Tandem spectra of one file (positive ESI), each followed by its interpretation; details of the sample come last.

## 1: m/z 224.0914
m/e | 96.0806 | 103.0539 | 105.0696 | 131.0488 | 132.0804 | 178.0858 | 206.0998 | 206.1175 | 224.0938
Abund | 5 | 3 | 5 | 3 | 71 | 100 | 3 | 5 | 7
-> [M+H]+ of C11H13NO4; best candidate, uncertain: 2-(carboxymethylamino)-3-phenylpropanoic acid, O=C(O)CNC(Cc1ccccc1)C(=O)O. (p = 0.52). Elutes at 0.5 min.
Peaks: m/z 96.0806 C6H10N+; m/z 105.0696 C8H9+; m/z 132.0804 C9H10N+ loss of C2H4O4; m/z 178.0858 C10H12NO2+ loss of CH2O2; m/z 224.0938 C11H14NO4+ (precursor)
Candidates for C11H13NO4 [M+H]+, with the chance of each: 2-(carboxymethylamino)-3-phenylpropanoic acid, O=C(O)CNC(Cc1ccccc1)C(=O)O (0.52); other (0.48)

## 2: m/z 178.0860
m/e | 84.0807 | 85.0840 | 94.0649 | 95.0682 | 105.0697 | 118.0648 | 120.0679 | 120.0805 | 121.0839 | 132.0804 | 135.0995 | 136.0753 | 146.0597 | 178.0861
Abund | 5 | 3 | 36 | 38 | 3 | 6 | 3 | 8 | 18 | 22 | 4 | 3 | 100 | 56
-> Likely formula C10H11NO2 ([M+H]+, ion C10H12NO2+). (p = 0.83). Elutes at 0.5 min.
Peaks: m/z 94.0649 C6H8N+ loss of C4H4O2; m/z 118.0648 C8H8N+ loss of C2H4O2; m/z 120.0805 C8H10N+ loss of C2H2O2; m/z 132.0804 C9H10N+ loss of CH2O2; m/z 146.0597 C9H8NO+ loss of CH4O; m/z 178.0861 C10H12NO2+ (precursor)

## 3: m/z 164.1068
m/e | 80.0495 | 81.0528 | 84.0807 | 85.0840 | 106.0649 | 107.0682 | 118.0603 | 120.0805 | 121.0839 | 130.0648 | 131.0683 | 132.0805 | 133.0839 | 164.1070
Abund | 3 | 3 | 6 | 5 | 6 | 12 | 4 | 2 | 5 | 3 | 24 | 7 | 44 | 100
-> Ion formula C10H14NO+; adduct and structure open. This scan alone may not settle the call. Elutes at 0.5 min.

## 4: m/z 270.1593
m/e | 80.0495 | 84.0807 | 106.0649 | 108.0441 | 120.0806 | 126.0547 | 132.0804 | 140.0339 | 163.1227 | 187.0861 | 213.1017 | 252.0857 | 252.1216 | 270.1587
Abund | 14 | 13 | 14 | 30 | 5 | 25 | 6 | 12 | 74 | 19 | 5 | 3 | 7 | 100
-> Ion formula probably C16H20N3O+. (p = 0.76). Elutes at 0.6 min.
Peaks: m/z 80.0495 C5H6N+; m/z 84.0807 C5H10N+; m/z 106.0649 C7H8N+; m/z 108.0441 C6H6NO+; m/z 120.0806 C8H10N+; m/z 132.0804 C9H10N+; m/z 163.1227 C10H15N2+; m/z 187.0861 C11H11N2O+ loss of C5H9N; m/z 213.1017 C13H13N2O+ loss of C3H7N; m/z 270.1587 C16H20N3O+ (precursor)

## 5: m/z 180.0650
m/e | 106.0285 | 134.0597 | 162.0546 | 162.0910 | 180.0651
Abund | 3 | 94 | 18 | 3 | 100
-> [M+H]+ of C9H9NO3, probably O=C(O)CCC(=O)c1cccnc1. (p = 0.77). Elutes at 0.6 min.
Peaks: m/z 134.0597 C8H8NO+ loss of CH2O2; m/z 162.0546 C9H8NO2+ loss of H2O; m/z 180.0651 C9H10NO3+ (precursor)
Candidates for C9H9NO3 [M+H]+, with the chance of each: O=C(O)CCC(=O)c1cccnc1 (0.77); other (0.23)

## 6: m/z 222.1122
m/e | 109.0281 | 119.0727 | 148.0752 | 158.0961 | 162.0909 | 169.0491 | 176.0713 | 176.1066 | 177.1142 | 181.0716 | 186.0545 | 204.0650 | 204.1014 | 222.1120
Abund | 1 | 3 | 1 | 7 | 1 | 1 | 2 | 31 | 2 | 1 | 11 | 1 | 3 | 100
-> [M+H]+ of C12H15NO3; best candidate, uncertain: 2-(2-oxopropylamino)-3-phenylpropanoic acid, CC(=O)CNC(Cc1ccccc1)C(=O)O. (p = 0.51). Elutes at 0.6 min.
Peaks: m/z 109.0281 C6H5O2+; m/z 158.0961 C11H12N+ loss of CH2O2 + H2O; m/z 162.0909 C10H12NO+ loss of C2H4O2; m/z 176.1066 C11H14NO+ loss of CH2O2; m/z 204.1014 C12H14NO2+ loss of H2O; m/z 222.1120 C12H16NO3+ (precursor)
Candidates for C12H15NO3 [M+H]+, with the chance of each: 2-(2-oxopropylamino)-3-phenylpropanoic acid, CC(=O)CNC(Cc1ccccc1)C(=O)O (0.51); other (0.49)

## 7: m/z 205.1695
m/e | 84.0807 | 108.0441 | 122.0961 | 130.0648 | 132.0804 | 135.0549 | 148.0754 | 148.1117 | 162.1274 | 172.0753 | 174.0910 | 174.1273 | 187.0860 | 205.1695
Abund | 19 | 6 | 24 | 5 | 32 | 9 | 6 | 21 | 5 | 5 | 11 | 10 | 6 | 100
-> Likely formula C13H20N2 ([M+H]+, ion C13H21N2+). (p = 0.76). Elutes at 0.7 min.
Peaks: m/z 84.0807 C5H10N+; m/z 122.0961 C8H12N+ loss of C5H9N; m/z 132.0804 C9H10N+ loss of C4H11N; m/z 148.1117 C10H14N+ loss of C3H7N; m/z 162.1274 C11H16N+ loss of C2H5N; m/z 174.1273 C12H16N+ loss of CH5N; m/z 205.1695 C13H21N2+ (precursor)
Candidates, with the chance of each: 5-(1-methylpyrrolidin-2-yl)-2-propylpyridine, CCCc1ccc(C2CCCN2C)cn1 as [M+H]+ (0.04); 3-[(2S)-1-methylpyrrolidin-2-yl]-1-propylpyridin-1-ium, CCC[n+]1cccc(C2CCCN2C)c1 as [M]+ (0.04); 3-(1-methylpyrrolidin-2-yl)-5-propylpyridine, CCCc1cncc(C2CCCN2C)c1 as [M+H]+ (0.04); other (0.88)

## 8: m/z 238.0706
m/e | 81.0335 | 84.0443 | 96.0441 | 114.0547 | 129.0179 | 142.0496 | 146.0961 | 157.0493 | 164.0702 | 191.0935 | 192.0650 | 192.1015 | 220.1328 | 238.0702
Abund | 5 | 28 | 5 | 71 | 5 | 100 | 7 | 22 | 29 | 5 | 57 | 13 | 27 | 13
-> [M+H]+ of C11H11NO5; best candidate, uncertain: O=C(CN1C(=O)CCC1C(=O)O)c1ccco1. Class: Carboxylic acids and derivatives. (p = 0.65). Elutes at 0.8 min.
Peaks: m/z 81.0335 C5H5O+; m/z 84.0443 C4H6NO+; m/z 96.0441 C5H6NO+; m/z 114.0547 C5H8NO2+; m/z 129.0179 C5H5O4+; m/z 142.0496 C6H8NO3+ loss of C5H4O2; m/z 157.0493 C7H9O4+ loss of C4H3NO; m/z 164.0702 C9H10NO2+ loss of C2H2O3; m/z 192.0650 C10H10NO3+ loss of CH2O2; m/z 238.0702 C11H12NO5+ (precursor)
Candidates for C11H11NO5 [M+H]+, with the chance of each: O=C(CN1C(=O)CCC1C(=O)O)c1ccco1 (0.65); other (0.35)

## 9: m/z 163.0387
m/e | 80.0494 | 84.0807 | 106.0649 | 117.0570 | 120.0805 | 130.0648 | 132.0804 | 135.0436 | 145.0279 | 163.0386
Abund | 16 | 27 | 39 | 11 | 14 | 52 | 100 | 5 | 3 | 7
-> Fragments with one fitting formula: 84.0807 C5H10N+. Elutes at 0.8 min.

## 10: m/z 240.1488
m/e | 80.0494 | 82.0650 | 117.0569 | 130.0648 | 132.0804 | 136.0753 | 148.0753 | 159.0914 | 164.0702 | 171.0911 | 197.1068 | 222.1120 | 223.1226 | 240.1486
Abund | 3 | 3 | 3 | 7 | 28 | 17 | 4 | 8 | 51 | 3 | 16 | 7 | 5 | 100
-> Likely formula C15H17N3 ([M+H]+, ion C15H18N3+). Elutes at 0.9 min.

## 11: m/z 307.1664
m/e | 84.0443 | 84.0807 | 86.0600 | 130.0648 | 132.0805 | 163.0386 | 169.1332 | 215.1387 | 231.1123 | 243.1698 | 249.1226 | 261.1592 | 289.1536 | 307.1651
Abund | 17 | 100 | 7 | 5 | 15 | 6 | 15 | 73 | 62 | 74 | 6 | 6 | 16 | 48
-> Fragments with one fitting formula: 169.1332 C9H17N2O+, 132.0805 C9H10N+, 130.0648 C9H8N+, 86.0600 C4H8NO+, 84.0807 C5H10N+, 84.0443 C4H6NO+. Elutes at 0.9 min.

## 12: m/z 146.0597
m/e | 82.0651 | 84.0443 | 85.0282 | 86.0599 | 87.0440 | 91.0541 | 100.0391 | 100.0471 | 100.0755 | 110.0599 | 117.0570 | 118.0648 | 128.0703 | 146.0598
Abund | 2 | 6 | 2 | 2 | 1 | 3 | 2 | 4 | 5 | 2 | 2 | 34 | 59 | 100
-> Ion formula C9H8NO+; adduct and structure open. Elutes at 1.0 min.

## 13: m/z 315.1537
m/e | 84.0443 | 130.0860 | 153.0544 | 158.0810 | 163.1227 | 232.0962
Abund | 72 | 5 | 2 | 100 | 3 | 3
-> Ion formula probably C14H23N2O6+. (p = 0.80). Elutes at 1.1 min.
Peaks: m/z 84.0443 C4H6NO+; m/z 130.0860 C6H12NO2+; m/z 158.0810 C7H12NO3+

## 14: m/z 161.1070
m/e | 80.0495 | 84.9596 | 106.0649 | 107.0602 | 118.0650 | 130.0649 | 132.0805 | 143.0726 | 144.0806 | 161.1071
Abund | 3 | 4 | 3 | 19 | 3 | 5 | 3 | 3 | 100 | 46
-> [M+H]+ of C10H12N2, probably Anatabine, C1=CCC(c2cccnc2)NC1. (p = 0.79). Elutes at 1.1 min.
Peaks: m/z 107.0602 C6H7N2+ loss of C4H6; m/z 130.0649 C9H8N+ loss of CH5N; m/z 144.0806 C10H10N+ loss of NH3; m/z 161.1071 C10H13N2+ (precursor)
Candidates for C10H12N2 [M+H]+, with the chance of each: Anatabine, C1=CCC(c2cccnc2)NC1 (0.79); other (0.21)

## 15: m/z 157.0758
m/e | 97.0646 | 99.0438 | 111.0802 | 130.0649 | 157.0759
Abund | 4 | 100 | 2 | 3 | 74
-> Ion formula probably C10H9N2+. Another ion of the same compound would help confirm this. Some main peaks are unassigned, so the spectrum may be mixed. Elutes at 1.1 min.

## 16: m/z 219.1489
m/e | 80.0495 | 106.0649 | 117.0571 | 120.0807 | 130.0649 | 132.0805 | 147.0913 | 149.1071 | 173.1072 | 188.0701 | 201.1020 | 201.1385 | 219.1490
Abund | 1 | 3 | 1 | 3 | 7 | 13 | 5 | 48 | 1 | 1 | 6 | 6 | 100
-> [M+H]+ of C13H18N2O; best candidate, uncertain: 1-[(2S)-2-pyridin-3-ylpyrrolidin-1-yl]butan-1-one, CCCC(=O)N1CCCC1c1cccnc1. Class: Pyridines and derivatives. (p = 0.60). Elutes at 1.2 min.
Peaks: m/z 106.0649 C7H8N+; m/z 120.0807 C8H10N+ loss of C5H9NO; m/z 130.0649 C9H8N+ loss of C4H11NO; m/z 132.0805 C9H10N+ loss of C4H9NO; m/z 147.0913 C9H11N2+ loss of C4H8O; m/z 149.1071 C9H13N2+ loss of C4H6O; m/z 201.1385 C13H17N2+ loss of H2O; m/z 219.1490 C13H19N2O+ (precursor)
Candidates for C13H18N2O [M+H]+, with the chance of each: 1-[(2S)-2-pyridin-3-ylpyrrolidin-1-yl]butan-1-one, CCCC(=O)N1CCCC1c1cccnc1 (0.60); 2-methyl-1-(2-pyridin-3-ylpyrrolidin-1-yl)propan-1-one, CC(C)C(=O)N1CCCC1c1cccnc1 (0.14); other (0.26)

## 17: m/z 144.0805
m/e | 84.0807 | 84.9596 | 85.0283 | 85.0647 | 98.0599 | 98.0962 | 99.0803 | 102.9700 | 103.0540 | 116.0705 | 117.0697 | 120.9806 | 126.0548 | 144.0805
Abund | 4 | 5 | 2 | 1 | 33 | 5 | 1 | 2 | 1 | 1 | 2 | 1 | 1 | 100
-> Ion formula C10H10N+; adduct and structure open. Elutes at 1.5 min.

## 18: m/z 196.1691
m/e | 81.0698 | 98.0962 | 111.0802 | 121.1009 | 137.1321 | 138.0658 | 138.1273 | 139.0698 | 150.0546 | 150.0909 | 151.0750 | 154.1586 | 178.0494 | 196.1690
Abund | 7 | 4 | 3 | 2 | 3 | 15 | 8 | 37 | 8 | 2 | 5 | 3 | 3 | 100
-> Ion formula probably C12H22NO+. Elutes at 1.5 min.

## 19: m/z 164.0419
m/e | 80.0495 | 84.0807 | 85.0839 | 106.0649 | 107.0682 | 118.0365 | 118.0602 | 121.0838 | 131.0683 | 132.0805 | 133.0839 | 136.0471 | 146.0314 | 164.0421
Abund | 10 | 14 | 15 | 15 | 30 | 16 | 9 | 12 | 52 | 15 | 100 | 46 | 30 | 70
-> Neutral losses: H2O to 146.0314, CO to 136.0471, CH2O2 to 118.0365. Elutes at 1.6 min.

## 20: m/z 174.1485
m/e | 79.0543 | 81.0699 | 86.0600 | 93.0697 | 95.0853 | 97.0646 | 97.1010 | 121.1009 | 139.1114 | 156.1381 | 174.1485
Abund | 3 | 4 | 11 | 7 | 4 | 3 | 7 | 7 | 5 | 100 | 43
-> [M+H]+ of C9H19NO2; best candidate, uncertain: 9-aminononanoic acid, NCCCCCCCCC(=O)O. (p = 0.65). Elutes at 1.6 min.
Peaks: m/z 86.0600 C4H8NO+ loss of C5H12O; m/z 93.0697 C7H9+ loss of C2H11NO2; m/z 97.1010 C7H13+ loss of C2H7NO2; m/z 121.1009 C9H13+ loss of 2 H2O + NH3; m/z 139.1114 C9H15O+ loss of H2O + NH3; m/z 156.1381 C9H18NO+ loss of H2O; m/z 174.1485 C9H20NO2+ (precursor)
Candidates for C9H19NO2 [M+H]+, with the chance of each: 9-aminononanoic acid, NCCCCCCCCC(=O)O (0.65); other (0.35)

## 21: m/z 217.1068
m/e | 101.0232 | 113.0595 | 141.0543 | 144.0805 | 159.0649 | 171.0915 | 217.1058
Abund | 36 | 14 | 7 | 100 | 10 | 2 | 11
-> Ion formula C10H17O5+; adduct and structure open. This scan alone may not settle the call. Some main peaks are unassigned, so the spectrum may be mixed. Elutes at 1.6 min.

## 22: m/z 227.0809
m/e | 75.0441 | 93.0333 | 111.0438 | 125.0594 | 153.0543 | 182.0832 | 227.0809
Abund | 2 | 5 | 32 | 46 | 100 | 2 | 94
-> Not annotated. Elutes at 1.7 min.

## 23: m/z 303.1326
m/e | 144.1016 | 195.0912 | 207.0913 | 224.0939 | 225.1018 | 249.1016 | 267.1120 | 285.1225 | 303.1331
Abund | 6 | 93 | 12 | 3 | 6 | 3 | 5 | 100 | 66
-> [M+H]+ of C16H18N2O4; best candidate, uncertain: Aspergillspin B, OCC(O)C(O)CC(O)c1nccc2c1[nH]c1ccccc12. Class: Harmala alkaloids. (p = 0.61). Elutes at 1.7 min.
Peaks: m/z 144.1016 C7H14NO2+; m/z 195.0912 C13H11N2+; m/z 207.0913 C14H11N2+ loss of C2H8O4; m/z 225.1018 C14H13N2O+ loss of C2H6O3; m/z 267.1120 C16H15N2O2+ loss of 2 H2O; m/z 285.1225 C16H17N2O3+ loss of H2O; m/z 303.1331 C16H19N2O4+ (precursor)
Candidates for C16H18N2O4 [M+H]+, with the chance of each: Aspergillspin B, OCC(O)C(O)CC(O)c1nccc2c1[nH]c1ccccc12 (0.61); other (0.39)

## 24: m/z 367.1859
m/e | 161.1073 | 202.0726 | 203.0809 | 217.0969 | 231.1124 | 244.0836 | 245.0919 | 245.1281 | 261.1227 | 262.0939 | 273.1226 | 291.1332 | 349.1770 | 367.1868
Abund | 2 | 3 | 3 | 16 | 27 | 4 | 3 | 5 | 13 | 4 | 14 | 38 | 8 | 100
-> Ion formula probably C18H27N2O6+. (p = 0.53). Elutes at 1.8 min.
Peaks: m/z 161.1073 C10H13N2+; m/z 203.0809 C11H11N2O2+; m/z 217.0969 C12H13N2O2+; m/z 231.1124 C13H15N2O2+; m/z 245.1281 C14H17N2O2+; m/z 261.1227 C14H17N2O3+; m/z 262.0939 C13H14N2O4+•; m/z 273.1226 C15H17N2O3+ loss of C3H10O3; m/z 291.1332 C15H19N2O4+ loss of C3H8O2; m/z 367.1868 C18H27N2O6+ (precursor)

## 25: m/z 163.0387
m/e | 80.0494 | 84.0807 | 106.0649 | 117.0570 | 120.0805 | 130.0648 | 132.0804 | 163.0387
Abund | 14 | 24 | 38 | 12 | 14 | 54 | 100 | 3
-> Fragments with one fitting formula: 84.0807 C5H10N+. Elutes at 1.8 min.

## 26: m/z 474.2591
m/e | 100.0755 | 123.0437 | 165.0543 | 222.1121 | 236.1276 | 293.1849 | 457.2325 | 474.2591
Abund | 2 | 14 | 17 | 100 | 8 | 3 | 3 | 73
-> [M+H]+ of C25H35N3O6, probably Di-dihydrocaffeoyl spermidine, O=C(CCc1ccc(O)c(O)c1)NCCCCNCCCNC(=O)CCc1ccc(O)c(O)c1. (p = 0.82). Elutes at 1.8 min.
Peaks: m/z 123.0437 C7H7O2+; m/z 165.0543 C9H9O3+; m/z 222.1121 C12H16NO3+; m/z 236.1276 C13H18NO3+; m/z 474.2591 C25H36N3O6+ (precursor)
Candidates for C25H35N3O6 [M+H]+, with the chance of each: Di-dihydrocaffeoyl spermidine, O=C(CCc1ccc(O)c(O)c1)NCCCCNCCCNC(=O)CCc1ccc(O)c(O)c1 (0.82); NCCCCN(CCCNC(=O)CCc1ccc(O)c(O)c1)C(=O)CCc1ccc(O)c(O)c1 (0.06); NCCCNCCCCN(C(=O)CCc1ccc(O)c(O)c1)C(=O)CCc1ccc(O)c(O)c1 (0.03); NCCCN(CCCCNC(=O)CCc1ccc(O)c(O)c1)C(=O)CCc1ccc(O)c(O)c1 (0.03); other (0.06)

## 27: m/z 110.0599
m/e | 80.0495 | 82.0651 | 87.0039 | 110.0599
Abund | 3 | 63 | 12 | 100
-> [M+H]+ of C6H7NO; a weak lead is Cn1cccc1C=O or something close to it. (p = 0.51). Elutes at 1.9 min.
Peaks: m/z 80.0495 C5H6N+ loss of CH2O; m/z 82.0651 C5H8N+ loss of CO; m/z 110.0599 C6H8NO+ (precursor)
Candidates for C6H7NO [M+H]+, with the chance of each: Cn1cccc1C=O (0.20); other (0.80)

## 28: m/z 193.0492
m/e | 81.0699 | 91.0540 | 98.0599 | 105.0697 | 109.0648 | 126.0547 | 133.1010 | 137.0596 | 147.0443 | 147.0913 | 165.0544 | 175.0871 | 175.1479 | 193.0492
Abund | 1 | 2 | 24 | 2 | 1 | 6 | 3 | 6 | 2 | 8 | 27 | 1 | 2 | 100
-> Ion formula C10H9O4+; adduct and structure open. Elutes at 1.9 min.

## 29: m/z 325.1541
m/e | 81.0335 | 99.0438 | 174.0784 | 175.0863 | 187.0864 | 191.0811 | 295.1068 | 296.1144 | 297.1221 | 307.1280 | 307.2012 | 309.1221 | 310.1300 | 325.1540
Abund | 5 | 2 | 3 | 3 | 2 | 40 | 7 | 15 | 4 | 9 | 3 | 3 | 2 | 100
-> Ranked ion formulas (unconfirmed): C19H21N2O3+, score 0.74. The first would be C19H20N2O3 as [M+H]+. If C19H21N2O3+: assigned ions: 309.1221 C18H17N2O3+, 297.1221 C17H17N2O3+, 295.1068 C17H15N2O3+, 191.0811 C10H11N2O2+, 187.0864 C11H11N2O+, 175.0863 C10H11N2O+, 99.0438 C5H7O2+, 81.0335 C5H5O+. Elutes at 1.9 min.

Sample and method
Instrument: Q Exactive
This injection: run type: standard; material: tobacco stain extract; extract: methanol-water (1:1); method: C18 reverse phase, ESI positive, Q Exactive
Title: phase2 1000 teeth
Repository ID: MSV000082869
